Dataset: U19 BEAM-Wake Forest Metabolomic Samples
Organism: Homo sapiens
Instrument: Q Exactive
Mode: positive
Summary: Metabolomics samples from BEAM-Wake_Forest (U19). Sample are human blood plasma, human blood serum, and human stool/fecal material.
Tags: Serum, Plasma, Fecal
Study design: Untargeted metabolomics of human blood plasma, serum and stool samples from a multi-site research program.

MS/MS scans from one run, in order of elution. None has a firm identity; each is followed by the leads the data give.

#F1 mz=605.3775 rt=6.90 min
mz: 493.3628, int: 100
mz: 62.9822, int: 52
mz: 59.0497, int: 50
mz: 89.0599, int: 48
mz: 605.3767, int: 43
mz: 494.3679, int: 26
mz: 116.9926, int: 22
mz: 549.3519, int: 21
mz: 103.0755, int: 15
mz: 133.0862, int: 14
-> Fragments with one fitting formula: 133.0862 C6H13O3+, 103.0755 C5H11O2+, 89.0599 C4H9O2+, 59.0497 C3H7O+. Commonly read as 89.0599 (polyethylene glycol unit), though other structures fit. Formula: undetermined. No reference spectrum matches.

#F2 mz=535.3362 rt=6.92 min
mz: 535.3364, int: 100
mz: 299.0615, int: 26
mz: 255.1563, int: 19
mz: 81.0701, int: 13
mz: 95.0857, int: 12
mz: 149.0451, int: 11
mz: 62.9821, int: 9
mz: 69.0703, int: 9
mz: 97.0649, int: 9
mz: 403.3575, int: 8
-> Ion formula probably C27H48N2NaO7+. Another ion of the same compound would help confirm this.
Annotated peaks: 69.0703 C5H9+; 81.0701 C6H9+; 95.0857 C7H11+; 97.0649 C6H9O+; 149.0451 C5H9O5+; 535.3364 C27H48N2NaO7+ (precursor)

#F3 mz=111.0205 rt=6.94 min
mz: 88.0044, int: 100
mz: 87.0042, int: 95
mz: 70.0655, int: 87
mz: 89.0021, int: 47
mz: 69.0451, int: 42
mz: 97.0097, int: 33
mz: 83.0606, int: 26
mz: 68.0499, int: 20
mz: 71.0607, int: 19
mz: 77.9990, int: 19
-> Formula: undetermined. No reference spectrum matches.

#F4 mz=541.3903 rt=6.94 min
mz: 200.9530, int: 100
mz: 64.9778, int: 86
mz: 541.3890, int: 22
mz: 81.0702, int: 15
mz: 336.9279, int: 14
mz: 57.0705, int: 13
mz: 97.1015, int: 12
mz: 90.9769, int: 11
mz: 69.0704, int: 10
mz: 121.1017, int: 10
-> Fragments with one fitting formula: 121.1017 C9H13+, 97.1015 C7H13+, 81.0702 C6H9+, 69.0704 C5H9+, 57.0705 C4H9+. Formula: undetermined. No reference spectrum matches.

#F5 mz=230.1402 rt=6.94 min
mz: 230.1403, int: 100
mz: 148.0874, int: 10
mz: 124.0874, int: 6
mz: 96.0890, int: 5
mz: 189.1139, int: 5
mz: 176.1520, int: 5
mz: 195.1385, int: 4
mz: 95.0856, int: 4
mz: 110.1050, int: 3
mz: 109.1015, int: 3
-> Ion formula probably C12H16N5+. This scan alone may not settle the call.
Annotated peaks: 95.0856 C7H11+; 109.1015 C8H13+; 124.0874 C6H10N3+; 148.0874 C8H10N3+ loss of C4H6N2; 189.1139 C10H13N4+ loss of C2H3N; 230.1403 C12H16N5+ (precursor)

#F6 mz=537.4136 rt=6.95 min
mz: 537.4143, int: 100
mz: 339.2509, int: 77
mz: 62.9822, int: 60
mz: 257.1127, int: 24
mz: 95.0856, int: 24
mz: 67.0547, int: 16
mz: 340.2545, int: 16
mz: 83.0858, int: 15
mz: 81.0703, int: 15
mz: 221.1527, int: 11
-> Fragments with one fitting formula: 95.0856 C7H11+, 83.0858 C6H11+, 81.0703 C6H9+, 67.0547 C5H7+. Formula: undetermined. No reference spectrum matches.

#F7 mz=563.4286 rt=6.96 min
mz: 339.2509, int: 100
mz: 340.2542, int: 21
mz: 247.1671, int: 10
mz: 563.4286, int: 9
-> Ion formula probably C32H60NaO6+.
Annotated peaks: 247.1671 C14H24NaO2+; 339.2509 C18H36NaO4+; 563.4286 C32H60NaO6+ (precursor)

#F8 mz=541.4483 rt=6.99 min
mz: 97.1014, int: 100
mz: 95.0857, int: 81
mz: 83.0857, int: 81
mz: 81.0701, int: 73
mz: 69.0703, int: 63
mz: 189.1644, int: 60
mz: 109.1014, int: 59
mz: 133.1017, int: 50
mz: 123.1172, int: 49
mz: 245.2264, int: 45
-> Ion formula probably C32H61O6+. Another ion of the same compound would help confirm this.
Annotated peaks: 69.0703 C5H9+; 81.0701 C6H9+; 83.0857 C6H11+; 95.0857 C7H11+; 97.1014 C7H13+; 109.1014 C8H13+; 123.1172 C9H15+; 133.1017 C10H13+; 189.1644 C14H21+; 245.2264 C18H29+
